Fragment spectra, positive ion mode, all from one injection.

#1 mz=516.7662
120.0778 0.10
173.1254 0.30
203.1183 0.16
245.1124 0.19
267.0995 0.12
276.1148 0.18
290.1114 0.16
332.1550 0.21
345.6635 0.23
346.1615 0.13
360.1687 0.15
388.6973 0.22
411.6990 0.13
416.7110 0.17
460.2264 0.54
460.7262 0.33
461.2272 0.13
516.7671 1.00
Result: No annotation. Observed at 4.6 min.

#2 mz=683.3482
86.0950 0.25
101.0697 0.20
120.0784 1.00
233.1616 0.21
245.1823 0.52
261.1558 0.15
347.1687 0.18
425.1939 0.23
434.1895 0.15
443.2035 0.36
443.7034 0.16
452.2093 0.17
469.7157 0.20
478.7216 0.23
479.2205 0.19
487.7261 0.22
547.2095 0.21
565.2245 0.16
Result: By mass alone: 101.0697 C4H9N2O+, 86.0950 C5H12N+. Commonly read as 86.0950 (leucine or isoleucine immonium), though other structures fit. Candidate ion formulas, none certain: C28H47N10O10+, score 0.09. Observed at 4.7 min.

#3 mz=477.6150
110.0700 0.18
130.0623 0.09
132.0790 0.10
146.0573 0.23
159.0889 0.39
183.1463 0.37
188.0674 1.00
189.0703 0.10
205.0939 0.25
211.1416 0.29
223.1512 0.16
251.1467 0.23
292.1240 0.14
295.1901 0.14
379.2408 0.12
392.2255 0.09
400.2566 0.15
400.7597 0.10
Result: Not annotated. Observed at 4.7 min.

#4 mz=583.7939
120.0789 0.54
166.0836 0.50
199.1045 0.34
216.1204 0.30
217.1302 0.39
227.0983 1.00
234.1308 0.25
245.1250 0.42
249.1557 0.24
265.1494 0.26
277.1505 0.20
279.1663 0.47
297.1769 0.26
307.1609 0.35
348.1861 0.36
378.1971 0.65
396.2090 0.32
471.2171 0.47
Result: Not annotated. Observed at 4.7 min.

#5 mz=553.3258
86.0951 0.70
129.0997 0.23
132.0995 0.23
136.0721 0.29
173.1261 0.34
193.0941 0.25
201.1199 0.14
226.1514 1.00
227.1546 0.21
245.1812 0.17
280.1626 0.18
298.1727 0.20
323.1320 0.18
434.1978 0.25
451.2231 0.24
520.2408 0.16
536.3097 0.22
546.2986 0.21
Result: By mass alone: 86.0951 C5H12N+. Commonly read as 86.0951 (leucine or isoleucine immonium), though other structures fit. Observed at 4.7 min.

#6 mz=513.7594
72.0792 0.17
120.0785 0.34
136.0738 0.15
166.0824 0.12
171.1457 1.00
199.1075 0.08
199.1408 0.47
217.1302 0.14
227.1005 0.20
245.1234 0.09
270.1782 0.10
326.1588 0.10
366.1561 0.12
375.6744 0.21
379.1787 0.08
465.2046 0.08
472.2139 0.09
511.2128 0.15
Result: By mass alone: 72.0792 C4H10N+. Observed at 4.8 min.

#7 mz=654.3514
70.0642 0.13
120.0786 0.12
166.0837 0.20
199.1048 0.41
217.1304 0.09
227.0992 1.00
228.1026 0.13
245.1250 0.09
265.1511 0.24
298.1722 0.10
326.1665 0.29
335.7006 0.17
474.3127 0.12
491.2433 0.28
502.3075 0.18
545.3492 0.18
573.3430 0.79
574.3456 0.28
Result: By mass alone: 70.0642 C4H8N+. Observed at 4.8 min.

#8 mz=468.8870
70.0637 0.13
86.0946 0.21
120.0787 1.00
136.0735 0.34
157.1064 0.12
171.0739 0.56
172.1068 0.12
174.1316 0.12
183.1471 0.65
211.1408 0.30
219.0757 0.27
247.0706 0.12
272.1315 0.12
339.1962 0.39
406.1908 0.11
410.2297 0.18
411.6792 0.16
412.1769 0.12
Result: By mass alone: 86.0946 C5H12N+, 70.0637 C4H8N+. Commonly read as 86.0946 (leucine or isoleucine immonium), though other structures fit. Observed at 4.8 min.

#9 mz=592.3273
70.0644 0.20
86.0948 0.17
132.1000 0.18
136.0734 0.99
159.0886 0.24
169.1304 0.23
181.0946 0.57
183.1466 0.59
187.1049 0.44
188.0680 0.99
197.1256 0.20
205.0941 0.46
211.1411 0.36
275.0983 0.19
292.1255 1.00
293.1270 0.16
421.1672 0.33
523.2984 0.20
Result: Tentative composition C28H51NO10P+. A better scan would help confirm this. Observed at 4.8 min.
Peak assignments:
- 523.2984 C25H48O9P+ (C3H3NO lost)
- 136.0734 C8H10NO+
- 132.1000 C6H14NO2+
- 86.0948 C5H12N+
- 70.0644 C4H8N+
Candidates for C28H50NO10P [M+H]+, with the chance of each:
- 2-(prostaglandin H2)-glycero-3-phosphocholine, CCCCCC(O)C=CC1C2CC(OO2)C1CC=CCCCC(=O)OC(CO)COP(=O)([O-])OCC[N+](C)(C)C: 8%
- 2-(prostaglandin E2)-glycero-3-phosphocholine, CCCCCC(O)C=CC1C(O)CC(=O)C1CC=CCCCC(=O)OC(CO)COP(=O)([O-])OCC[N+](C)(C)C: 7%
- other: 85%

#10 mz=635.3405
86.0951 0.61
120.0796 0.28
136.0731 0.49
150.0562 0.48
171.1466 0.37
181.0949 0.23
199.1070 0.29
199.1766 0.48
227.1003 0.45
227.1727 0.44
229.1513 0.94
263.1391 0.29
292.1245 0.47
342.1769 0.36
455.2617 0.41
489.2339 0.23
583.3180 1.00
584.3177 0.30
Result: By mass alone: 86.0951 C5H12N+. Commonly read as 86.0951 (leucine or isoleucine immonium), though other structures fit. Observed at 4.8 min.

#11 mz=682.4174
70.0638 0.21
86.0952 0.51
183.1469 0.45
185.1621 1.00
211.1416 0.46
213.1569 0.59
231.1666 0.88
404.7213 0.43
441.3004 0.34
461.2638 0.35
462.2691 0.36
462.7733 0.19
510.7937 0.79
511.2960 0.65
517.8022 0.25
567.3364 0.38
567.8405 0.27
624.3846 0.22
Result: By mass alone: 86.0952 C5H12N+, 70.0638 C4H8N+. Commonly read as 86.0952 (leucine or isoleucine immonium), 70.0638 (proline immonium), though other structures fit. Observed at 4.8 min.

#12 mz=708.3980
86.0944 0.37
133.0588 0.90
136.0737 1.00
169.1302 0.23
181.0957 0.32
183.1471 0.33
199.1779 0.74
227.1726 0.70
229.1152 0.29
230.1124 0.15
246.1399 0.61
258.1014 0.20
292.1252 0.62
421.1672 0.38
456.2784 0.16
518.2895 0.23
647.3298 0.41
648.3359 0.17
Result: By mass alone: 86.0944 C5H12N+. Commonly read as 86.0944 (leucine or isoleucine immonium), though other structures fit. Observed at 4.8 min.

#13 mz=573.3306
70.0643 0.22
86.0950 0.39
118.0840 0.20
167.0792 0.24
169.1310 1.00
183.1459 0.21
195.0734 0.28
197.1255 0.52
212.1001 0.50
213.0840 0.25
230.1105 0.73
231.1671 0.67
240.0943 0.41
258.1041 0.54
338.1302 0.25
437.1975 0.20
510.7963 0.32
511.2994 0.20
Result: By mass alone: 118.0840 C5H12NO2+, 86.0950 C5H12N+, 70.0643 C4H8N+. Commonly read as 86.0950 (leucine or isoleucine immonium), 70.0643 (proline immonium), though other structures fit. Observed at 4.9 min.

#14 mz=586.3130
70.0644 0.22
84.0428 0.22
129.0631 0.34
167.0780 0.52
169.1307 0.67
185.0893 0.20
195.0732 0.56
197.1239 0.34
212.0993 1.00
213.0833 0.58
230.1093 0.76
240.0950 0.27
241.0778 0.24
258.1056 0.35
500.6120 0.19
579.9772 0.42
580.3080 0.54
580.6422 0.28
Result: By mass alone: 70.0644 C4H8N+. Commonly read as 70.0644 (proline immonium), though other structures fit. Observed at 4.9 min.

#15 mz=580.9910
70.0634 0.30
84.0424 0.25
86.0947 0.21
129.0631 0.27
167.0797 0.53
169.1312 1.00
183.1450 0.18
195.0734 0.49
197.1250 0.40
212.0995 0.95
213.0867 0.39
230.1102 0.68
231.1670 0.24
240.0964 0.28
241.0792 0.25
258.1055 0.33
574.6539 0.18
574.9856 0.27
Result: By mass alone: 86.0947 C5H12N+, 70.0634 C4H8N+. Commonly read as 86.0947 (leucine or isoleucine immonium), 70.0634 (proline immonium), though other structures fit. Observed at 4.9 min.

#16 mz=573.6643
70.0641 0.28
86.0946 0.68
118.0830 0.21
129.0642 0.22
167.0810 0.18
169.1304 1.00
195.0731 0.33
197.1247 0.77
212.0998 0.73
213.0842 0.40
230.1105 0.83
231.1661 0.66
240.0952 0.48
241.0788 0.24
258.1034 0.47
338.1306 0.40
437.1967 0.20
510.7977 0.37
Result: By mass alone: 86.0946 C5H12N+, 70.0641 C4H8N+. Commonly read as 86.0946 (leucine or isoleucine immonium), 70.0641 (proline immonium), though other structures fit. Observed at 4.9 min.

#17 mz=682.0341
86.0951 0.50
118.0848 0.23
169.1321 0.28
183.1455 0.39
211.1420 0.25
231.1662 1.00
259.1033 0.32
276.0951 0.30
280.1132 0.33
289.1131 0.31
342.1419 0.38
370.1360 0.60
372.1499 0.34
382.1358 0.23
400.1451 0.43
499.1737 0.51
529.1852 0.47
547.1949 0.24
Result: By mass alone: 118.0848 C5H12NO2+, 86.0951 C5H12N+. Commonly read as 86.0951 (leucine or isoleucine immonium), though other structures fit. Observed at 4.9 min.

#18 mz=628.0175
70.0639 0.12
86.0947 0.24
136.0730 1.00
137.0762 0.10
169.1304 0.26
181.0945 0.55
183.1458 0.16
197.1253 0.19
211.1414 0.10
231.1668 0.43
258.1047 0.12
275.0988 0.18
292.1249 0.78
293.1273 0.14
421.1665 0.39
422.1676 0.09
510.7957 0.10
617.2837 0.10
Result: By mass alone: 86.0947 C5H12N+, 70.0639 C4H8N+. Commonly read as 86.0947 (leucine or isoleucine immonium), though other structures fit. Observed at 4.9 min.

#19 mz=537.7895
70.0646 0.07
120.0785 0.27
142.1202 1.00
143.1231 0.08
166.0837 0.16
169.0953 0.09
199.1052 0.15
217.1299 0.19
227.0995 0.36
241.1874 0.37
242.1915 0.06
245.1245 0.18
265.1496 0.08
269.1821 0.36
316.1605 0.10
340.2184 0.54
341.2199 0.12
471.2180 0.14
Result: By mass alone: 70.0646 C4H8N+. Observed at 4.9 min.

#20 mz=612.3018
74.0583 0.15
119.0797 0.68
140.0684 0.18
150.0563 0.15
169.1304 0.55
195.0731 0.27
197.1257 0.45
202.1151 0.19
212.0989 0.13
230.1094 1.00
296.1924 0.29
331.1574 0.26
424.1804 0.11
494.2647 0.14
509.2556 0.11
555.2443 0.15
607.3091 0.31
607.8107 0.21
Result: By mass alone: 119.0797 C4H11N2O2+, 74.0583 C3H8NO+. Observed at 5.0 min.

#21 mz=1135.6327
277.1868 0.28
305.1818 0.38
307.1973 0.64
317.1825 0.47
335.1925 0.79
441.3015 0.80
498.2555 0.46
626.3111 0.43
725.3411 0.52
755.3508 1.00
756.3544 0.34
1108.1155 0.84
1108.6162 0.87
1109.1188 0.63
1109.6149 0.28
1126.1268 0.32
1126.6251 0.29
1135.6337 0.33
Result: Precursor loses HCN to 1108.6162. Observed at 5.1 min.

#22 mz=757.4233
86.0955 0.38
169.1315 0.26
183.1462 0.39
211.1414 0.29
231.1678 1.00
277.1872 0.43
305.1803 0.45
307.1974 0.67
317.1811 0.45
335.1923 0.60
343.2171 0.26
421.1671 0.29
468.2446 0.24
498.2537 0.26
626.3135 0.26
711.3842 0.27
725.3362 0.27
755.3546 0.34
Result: Precursor loses C2H6O to 711.3842. By mass alone: 86.0955 C5H12N+. Commonly read as 86.0955 (leucine or isoleucine immonium), though other structures fit. Observed at 5.1 min.

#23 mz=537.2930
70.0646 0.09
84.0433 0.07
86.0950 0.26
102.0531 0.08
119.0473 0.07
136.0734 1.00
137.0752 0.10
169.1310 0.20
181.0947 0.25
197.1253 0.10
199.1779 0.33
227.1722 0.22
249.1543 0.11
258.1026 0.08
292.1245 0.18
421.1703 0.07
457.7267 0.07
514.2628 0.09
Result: By mass alone: 102.0531 C4H8NO2+, 86.0950 C5H12N+, 70.0646 C4H8N+. Commonly read as 86.0950 (leucine or isoleucine immonium), though other structures fit. Observed at 5.1 min.

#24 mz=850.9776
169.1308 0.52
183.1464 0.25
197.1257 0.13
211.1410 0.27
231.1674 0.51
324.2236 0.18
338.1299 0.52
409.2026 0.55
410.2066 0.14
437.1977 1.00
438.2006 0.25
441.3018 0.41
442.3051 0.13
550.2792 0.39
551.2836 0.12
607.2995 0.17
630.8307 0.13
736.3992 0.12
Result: No confident match or formula. Observed at 5.2 min.

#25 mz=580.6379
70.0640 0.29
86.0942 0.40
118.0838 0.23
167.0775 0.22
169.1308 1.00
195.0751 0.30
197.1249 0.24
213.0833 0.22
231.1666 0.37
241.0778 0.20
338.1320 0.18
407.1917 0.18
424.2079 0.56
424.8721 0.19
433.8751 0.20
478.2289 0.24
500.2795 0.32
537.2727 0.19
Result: By mass alone: 118.0838 C5H12NO2+, 86.0942 C5H12N+, 70.0640 C4H8N+. Commonly read as 86.0942 (leucine or isoleucine immonium), 70.0640 (proline immonium), though other structures fit. Observed at 5.2 min.

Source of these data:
Source given for the study: food metagenome
Instrument: maXis
Preparation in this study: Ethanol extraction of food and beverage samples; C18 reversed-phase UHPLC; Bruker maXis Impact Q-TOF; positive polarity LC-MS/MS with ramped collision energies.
Material: food and beverage
Extract: ethanol
Method: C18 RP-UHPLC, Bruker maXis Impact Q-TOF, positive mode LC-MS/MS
Data set: Global Foodomics dataset 3500
MassIVE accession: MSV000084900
